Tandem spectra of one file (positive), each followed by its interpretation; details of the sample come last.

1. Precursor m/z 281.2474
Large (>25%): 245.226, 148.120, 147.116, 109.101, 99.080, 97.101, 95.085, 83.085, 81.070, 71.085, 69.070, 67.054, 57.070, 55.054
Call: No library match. No confident formula. Precursor loses 2 H2O to 245.226. By mass alone: 109.101 C8H13+, 99.080 C6H11O+, 97.101 C7H13+, 95.085 C7H11+, 83.085 C6H11+, 81.070 C6H9+, 71.085 C5H11+, 69.070 C5H9+, 67.054 C5H7+, 57.070 C4H9+, 55.054 C4H7+. RT = 417 s

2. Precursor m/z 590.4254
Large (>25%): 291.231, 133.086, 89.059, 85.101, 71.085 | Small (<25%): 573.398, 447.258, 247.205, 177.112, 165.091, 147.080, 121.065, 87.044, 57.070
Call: [M+NH4]+ of C31H56O9; a weak lead is CCCCCCCCCc1ccc(OCCOCCOCCOCCOCCOCCOCCOCCO)cc1 or something close to it. Confidence 0.52. RT = 424 s.
Assigned peaks: 573.398 C31H57O9+ loss of NH3 | 447.258 C22H39O9+ | 291.231 C19H31O2+ | 247.205 C17H27O+ | 165.091 C10H13O2+ | 147.080 C10H11O+ | 121.065 C8H9O+ | 87.044 C4H7O2+ | 85.101 C6H13+ | 71.085 C5H11+ | 57.070 C4H9+
Chance of each structure for C31H56O9 [M+NH4]+: CCCCCCCCCc1ccc(OCCOCCOCCOCCOCCOCCOCCOCCO)cc1: 0.30 | CCCCCCC(C)(C)c1ccc(OCCOCCOCCOCCOCCOCCOCCOCCO)cc1: 0.20 | none of these: 0.50

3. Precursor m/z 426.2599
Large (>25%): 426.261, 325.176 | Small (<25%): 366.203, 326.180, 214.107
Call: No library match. Formula candidates: C19H41NO7P+ 0.73. If right, neutral C19H40NO7P, [M+H]+. Assuming C19H41NO7P+: peaks explained: 366.203 C16H33NO6P+, 325.176 C14H30O6P+, 214.107 C10H16NO4+. RT = 431 s

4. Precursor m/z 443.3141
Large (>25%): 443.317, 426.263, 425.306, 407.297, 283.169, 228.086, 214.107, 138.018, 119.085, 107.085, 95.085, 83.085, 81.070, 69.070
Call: Best ion formula, uncertain: C28H43O4+. Confidence 0.62. RT = 426 s.
Assigned peaks: 443.317 C28H43O4+ precursor | 283.169 C19H23O2+ | 119.085 C9H11+ | 107.085 C8H11+ | 95.085 C7H11+ | 83.085 C6H11+ | 81.070 C6H9+ | 69.070 C5H9+

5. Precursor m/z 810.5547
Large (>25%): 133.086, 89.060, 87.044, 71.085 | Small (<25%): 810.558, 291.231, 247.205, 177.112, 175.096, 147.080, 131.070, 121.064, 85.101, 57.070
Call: [M+NH4]+ of C41H76O14; a weak lead is CCCCCCCCCc1ccc(OCCOCCOCCOCCOCCOCCOCCOCCOCCOCCOCCOCCOCCO)cc1 or something close to it. Confidence 0.52. RT = 421 s.
Assigned peaks: 810.558 C41H80NO14+ precursor | 291.231 C19H31O2+ | 247.205 C17H27O+ | 177.112 C8H17O4+ | 175.096 C8H15O4+ | 147.080 C10H11O+ | 133.086 C6H13O3+ | 131.070 C6H11O3+ | 121.064 C8H9O+ | 89.060 C4H9O2+ | 87.044 C4H7O2+ | 85.101 C6H13+ | 71.085 C5H11+ | 57.070 C4H9+
Chance of each structure for C41H76O14 [M+NH4]+: CCCCCCCCCc1ccc(OCCOCCOCCOCCOCCOCCOCCOCCOCCOCCOCCOCCOCCO)cc1: 0.23 | CCCCCCC(C)(C)c1ccc(OCCOCCOCCOCCOCCOCCOCCOCCOCCOCCOCCOCCOCCO)cc1: 0.05 | CCC(C)CCC(CC)c1ccc(OCCOCCOCCOCCOCCOCCOCCOCCOCCOCCOCCOCCOCCO)cc1: 0.05 | CCCCCC(C)(CC)c1ccc(OCCOCCOCCOCCOCCOCCOCCOCCOCCOCCOCCOCCOCCO)cc1: 0.03 | none of these: 0.64

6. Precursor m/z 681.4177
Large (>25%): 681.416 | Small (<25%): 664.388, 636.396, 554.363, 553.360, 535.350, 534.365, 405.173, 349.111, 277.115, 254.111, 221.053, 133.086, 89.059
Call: [M+Na]+ of C36H58N4O7; a weak lead is Fusaristatin A, C=C1NC(=O)C(C)C(CCC(C)C(=O)C=CC(C)=CCCC(C)CCCCCC)OC(=O)C(CCC(N)=O)NC(=O)C(C)CNC1=O or something close to it. Confidence 0.50. RT = 424 s.
Assigned peaks: 681.416 C36H58N4NaO7+ precursor | 636.396 C35H55N3NaO6+ loss of CH3NO | 534.365 C31H49N3NaO3+ | 405.173 C17H26N4NaO6+ | 349.111 C13H18N4NaO6+ | 277.115 C12H18N2NaO4+ | 254.111 C9H17N3NaO4+ | 221.053 C8H10N2NaO4+
Chance of each structure for C36H58N4O7 [M+Na]+: Fusaristatin A, C=C1NC(=O)C(C)C(CCC(C)C(=O)C=CC(C)=CCCC(C)CCCCCC)OC(=O)C(CCC(N)=O)NC(=O)C(C)CNC1=O: 0.50 | none of these: 0.50

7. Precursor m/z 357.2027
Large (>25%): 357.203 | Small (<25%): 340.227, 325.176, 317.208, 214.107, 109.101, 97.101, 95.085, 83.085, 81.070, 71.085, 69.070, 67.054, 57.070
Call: C20H30NaO4+; most likely C20H30O4 as [M+Na]+. No structure assigned. Confidence 0.88. RT = 412 s.
Assigned peaks: 357.203 C20H30NaO4+ precursor | 325.176 C19H26NaO3+ loss of CH4O | 109.101 C8H13+ | 97.101 C7H13+ | 95.085 C7H11+ | 83.085 C6H11+ | 81.070 C6H9+ | 71.085 C5H11+ | 69.070 C5H9+ | 67.054 C5H7+ | 57.070 C4H9+

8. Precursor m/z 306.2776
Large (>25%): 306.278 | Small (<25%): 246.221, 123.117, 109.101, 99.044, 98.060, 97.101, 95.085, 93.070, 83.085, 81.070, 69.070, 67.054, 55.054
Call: Best ion formula, uncertain: C20H36NO+. Confidence 0.80. RT = 429 s.
Assigned peaks: 306.278 C20H36NO+ precursor | 246.221 C17H28N+ loss of C3H8O | 123.117 C9H15+ | 109.101 C8H13+ | 98.060 C5H8NO+ | 97.101 C7H13+ | 95.085 C7H11+ | 93.070 C7H9+ | 83.085 C6H11+ | 81.070 C6H9+ | 69.070 C5H9+ | 67.054 C5H7+ | 55.054 C4H7+

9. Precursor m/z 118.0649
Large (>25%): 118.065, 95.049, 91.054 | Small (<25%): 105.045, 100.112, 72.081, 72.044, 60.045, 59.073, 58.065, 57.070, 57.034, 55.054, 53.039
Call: Best ion formula, uncertain: C8H8N+. RT = 407 s

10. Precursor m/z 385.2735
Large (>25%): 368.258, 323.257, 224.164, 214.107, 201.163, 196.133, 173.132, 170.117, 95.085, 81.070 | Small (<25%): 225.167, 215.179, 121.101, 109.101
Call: Best ion formula, uncertain: C25H37O3+. This scan alone may not settle the call. Confidence 0.88. RT = 426 s.
Assigned peaks: 215.179 C16H23+ | 201.163 C15H21+ | 173.132 C13H17+ | 109.101 C8H13+ | 95.085 C7H11+ | 81.070 C6H9+

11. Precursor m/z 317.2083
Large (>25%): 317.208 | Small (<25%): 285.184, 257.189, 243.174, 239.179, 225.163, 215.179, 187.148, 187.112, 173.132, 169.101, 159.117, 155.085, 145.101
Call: C18H30NaO3+; most likely C18H30O3 as [M+Na]+. No structure assigned. Another ion of the same compound would help confirm this. Confidence 0.86. RT = 412 s.
Assigned peaks: 317.208 C18H30NaO3+ precursor | 257.189 C18H25O+ loss of H5NaO2 | 243.174 C17H23O+ loss of CH7NaO2 | 239.179 C18H23+ loss of H7NaO3 | 225.163 C17H21+ loss of CH9NaO3 | 215.179 C16H23+ | 187.148 C14H19+ | 173.132 C13H17+ | 169.101 C13H13+ | 159.117 C12H15+ | 155.085 C12H11+ | 145.101 C11H13+

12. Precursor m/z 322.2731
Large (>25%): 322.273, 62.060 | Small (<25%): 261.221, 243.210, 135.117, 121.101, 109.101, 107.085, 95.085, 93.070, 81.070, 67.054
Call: A weak lead: NAE 18:3, C20H35NO2, [M+H]+. Confidence 0.97. RT = 425 s.
Assigned peaks: 322.273 C20H36NO2+ precursor | 261.221 C18H29O+ loss of C2H7NO | 243.210 C18H27+ loss of C2H9NO2 | 135.117 C10H15+ | 109.101 C8H13+ | 107.085 C8H11+ | 95.085 C7H11+ | 93.070 C7H9+ | 81.070 C6H9+ | 67.054 C5H7+ | 62.060 C2H8NO+

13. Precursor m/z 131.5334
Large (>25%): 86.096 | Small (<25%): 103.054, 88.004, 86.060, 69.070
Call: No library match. No confident formula. RT = 433 s

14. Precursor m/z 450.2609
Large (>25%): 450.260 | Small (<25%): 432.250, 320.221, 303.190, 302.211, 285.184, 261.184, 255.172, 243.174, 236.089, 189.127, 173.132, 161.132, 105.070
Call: Best ion formula, uncertain: C28H36NO4+. This scan alone may not settle the call. Confidence 0.60. RT = 434 s.
Assigned peaks: 450.260 C28H36NO4+ precursor | 320.221 C19H30NO3+ | 302.211 C19H28NO2+ | 285.184 C19H25O2+ | 261.184 C17H25O2+ | 243.174 C17H23O+ | 189.127 C13H17O+ | 173.132 C13H17+ | 161.132 C12H17+ | 105.070 C8H9+

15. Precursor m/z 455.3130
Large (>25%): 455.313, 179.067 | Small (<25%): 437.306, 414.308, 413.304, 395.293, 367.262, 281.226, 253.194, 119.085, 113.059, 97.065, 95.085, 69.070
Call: Best ion formula, uncertain: C29H43O4+. This scan alone may not settle the call. Confidence 0.84. RT = 410 s.
Assigned peaks: 455.313 C29H43O4+ precursor | 413.304 C27H41O3+ loss of C2H2O | 395.293 C27H39O2+ loss of C2H4O2 | 367.262 C25H35O2+ loss of C4H8O2 | 281.226 C21H29+ | 253.194 C19H25+ | 119.085 C9H11+ | 113.059 C6H9O2+ | 97.065 C6H9O+ | 95.085 C7H11+ | 69.070 C5H9+

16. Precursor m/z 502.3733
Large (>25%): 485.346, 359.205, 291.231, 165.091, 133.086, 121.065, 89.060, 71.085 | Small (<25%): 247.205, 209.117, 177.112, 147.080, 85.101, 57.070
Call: [M+NH4]+ of C27H48O7; a weak lead is CCCCCCCCCc1ccc(OCCOCCOCCOCCOCCOCCO)cc1 or something close to it. Confidence 0.51. RT = 428 s.
Assigned peaks: 485.346 C27H49O7+ loss of NH3 | 359.205 C18H31O7+ | 247.205 C17H27O+ | 209.117 C12H17O3+ | 165.091 C10H13O2+ | 147.080 C10H11O+ | 121.065 C8H9O+ | 85.101 C6H13+ | 71.085 C5H11+ | 57.070 C4H9+
Chance of each structure for C27H48O7 [M+NH4]+: CCCCCCC(C)(C)c1ccc(OCCOCCOCCOCCOCCOCCO)cc1: 0.21 | CCCCCCCCCc1ccc(OCCOCCOCCOCCOCCOCCO)cc1: 0.14 | none of these: 0.65

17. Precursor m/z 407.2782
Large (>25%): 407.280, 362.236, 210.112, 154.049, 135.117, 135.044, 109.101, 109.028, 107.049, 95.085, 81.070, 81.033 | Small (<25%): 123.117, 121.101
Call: Best ion formula, uncertain: C24H39O5+. Another ion of the same compound would help confirm this. Confidence 0.61. RT = 431 s.
Assigned peaks: 407.280 C24H39O5+ precursor | 135.117 C10H15+ | 135.044 C8H7O2+ | 123.117 C9H15+ | 109.101 C8H13+ | 109.028 C6H5O2+ | 107.049 C7H7O+ | 95.085 C7H11+ | 81.070 C6H9+ | 81.033 C5H5O+

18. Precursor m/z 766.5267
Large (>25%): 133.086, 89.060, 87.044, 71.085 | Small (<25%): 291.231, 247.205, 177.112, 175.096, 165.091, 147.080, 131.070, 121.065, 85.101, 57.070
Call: [M+NH4]+ of C39H72O13; a weak lead is CCCCCCCCCc1ccc(OCCOCCOCCOCCOCCOCCOCCOCCOCCOCCOCCOCCO)cc1 or something close to it. Confidence 0.52. RT = 420 s.
Assigned peaks: 291.231 C19H31O2+ | 247.205 C17H27O+ | 177.112 C8H17O4+ | 175.096 C8H15O4+ | 165.091 C10H13O2+ | 147.080 C10H11O+ | 133.086 C6H13O3+ | 131.070 C6H11O3+ | 121.065 C8H9O+ | 89.060 C4H9O2+ | 87.044 C4H7O2+ | 85.101 C6H13+ | 71.085 C5H11+ | 57.070 C4H9+
Chance of each structure for C39H72O13 [M+NH4]+: CCCCCCCCCc1ccc(OCCOCCOCCOCCOCCOCCOCCOCCOCCOCCOCCOCCO)cc1: 0.33 | CCCCCCC(C)(C)c1ccc(OCCOCCOCCOCCOCCOCCOCCOCCOCCOCCOCCOCCO)cc1: 0.04 | none of these: 0.63

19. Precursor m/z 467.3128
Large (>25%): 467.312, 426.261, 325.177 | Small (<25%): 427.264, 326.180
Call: Best ion formula, uncertain: C28H44NaO4+. Confidence 0.64. RT = 431 s.
Assigned peaks: 467.312 C28H44NaO4+ precursor | 325.177 C19H26NaO3+

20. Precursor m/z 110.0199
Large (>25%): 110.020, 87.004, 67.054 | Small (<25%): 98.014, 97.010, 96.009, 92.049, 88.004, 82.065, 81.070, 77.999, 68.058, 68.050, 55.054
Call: Reads as magnesium adduct ion (MgC2H4N3O+). This scan alone may not settle the call. Confidence 0.89. RT = 432 s

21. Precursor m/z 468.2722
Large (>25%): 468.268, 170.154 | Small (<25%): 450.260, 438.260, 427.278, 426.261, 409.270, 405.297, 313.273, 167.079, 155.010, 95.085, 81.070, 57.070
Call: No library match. Formula candidates: C21H43NO8P+ 0.64. If right, neutral C21H42NO8P, [M+H]+. Assuming C21H43NO8P+: main product ions: 450.260 C21H41NO7P+, 438.260 C20H41NO7P+, 426.261 C19H41NO7P+, 409.270 C20H42O6P+, 313.273 C19H37O3+, 170.154 C10H20NO+, 155.010 C3H8O5P+, 95.085 C7H11+, 81.070 C6H9+, 57.070 C4H9+. Precursor loses C2H2O to 426.261. RT = 408 s

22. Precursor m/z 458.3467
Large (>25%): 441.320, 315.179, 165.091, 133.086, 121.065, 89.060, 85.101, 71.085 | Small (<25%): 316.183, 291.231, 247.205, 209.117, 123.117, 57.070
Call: [M+NH4]+ of C25H44O6; a weak lead is CCCCCCCCCc1ccc(OCCOCCOCCOCCOCCO)cc1 or something close to it. Likely class: Benzene and substituted derivatives. Confidence 0.51. RT = 428 s.
Assigned peaks: 441.320 C25H45O6+ loss of NH3 | 315.179 C16H27O6+ | 247.205 C17H27O+ | 209.117 C12H17O3+ | 165.091 C10H13O2+ | 123.117 C9H15+ | 121.065 C8H9O+ | 85.101 C6H13+ | 71.085 C5H11+ | 57.070 C4H9+
Chance of each structure for C25H44O6 [M+NH4]+: CCCCCCC(C)(C)c1ccc(OCCOCCOCCOCCOCCO)cc1: 0.28 | CCCCCCCCCc1ccc(OCCOCCOCCOCCOCCO)cc1: 0.14 | none of these: 0.58

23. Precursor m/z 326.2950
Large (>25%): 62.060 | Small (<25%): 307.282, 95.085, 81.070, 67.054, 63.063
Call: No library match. No confident formula. By mass alone: 95.085 C7H11+, 81.070 C6H9+, 67.054 C5H7+, 62.060 C2H8NO+. RT = 433 s

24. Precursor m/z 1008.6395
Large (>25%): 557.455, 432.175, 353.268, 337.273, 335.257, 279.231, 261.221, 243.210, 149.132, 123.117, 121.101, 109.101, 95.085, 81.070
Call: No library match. No confident formula. By mass alone: 149.132 C11H17+, 123.117 C9H15+, 109.101 C8H13+, 95.085 C7H11+, 81.070 C6H9+. RT = 432 s

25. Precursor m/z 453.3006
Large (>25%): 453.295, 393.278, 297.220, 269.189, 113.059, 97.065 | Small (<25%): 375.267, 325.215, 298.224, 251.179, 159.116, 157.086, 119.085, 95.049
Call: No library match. No confident formula. By mass alone: 159.116 C12H15+, 157.086 C8H13O3+, 119.085 C9H11+, 113.059 C6H9O2+, 97.065 C6H9O+, 95.049 C6H7O+. RT = 415 s

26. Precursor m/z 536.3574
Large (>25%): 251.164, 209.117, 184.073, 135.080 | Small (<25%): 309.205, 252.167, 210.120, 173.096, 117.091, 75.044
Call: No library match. Formula candidates: C30H50NO7+ 0.78. Assuming C30H50NO7+: fragments: 309.205 C18H29O4+, 251.164 C15H23O3+, 209.117 C12H17O3+, 173.096 C12H13O+, 135.080 C9H11O+, 117.091 C6H13O2+, 75.044 C3H7O2+. RT = 408 s

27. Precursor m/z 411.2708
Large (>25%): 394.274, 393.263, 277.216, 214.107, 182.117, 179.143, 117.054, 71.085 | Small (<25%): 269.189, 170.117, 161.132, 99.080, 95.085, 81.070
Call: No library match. No confident formula. By mass alone: 170.117 C9H16NO2+, 161.132 C12H17+, 117.054 C5H9O3+, 99.080 C6H11O+, 95.085 C7H11+, 81.070 C6H9+, 71.085 C5H11+. RT = 415 s

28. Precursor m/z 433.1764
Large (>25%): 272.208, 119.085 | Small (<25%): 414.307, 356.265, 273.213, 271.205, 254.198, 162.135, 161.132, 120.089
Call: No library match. No confident formula. By mass alone: 161.132 C12H17+, 119.085 C9H11+. RT = 408 s

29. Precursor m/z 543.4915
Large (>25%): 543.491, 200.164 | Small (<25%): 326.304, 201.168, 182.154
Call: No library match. Formula candidates: C32H67N2O2S+ 0.12. RT = 422 s

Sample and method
Organism or sample type: Alternaria
Instrument: Q Exactive
Sample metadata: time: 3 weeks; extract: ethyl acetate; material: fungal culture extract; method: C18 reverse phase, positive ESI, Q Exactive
Dataset: Chemical and Genetic Fungal Diversity
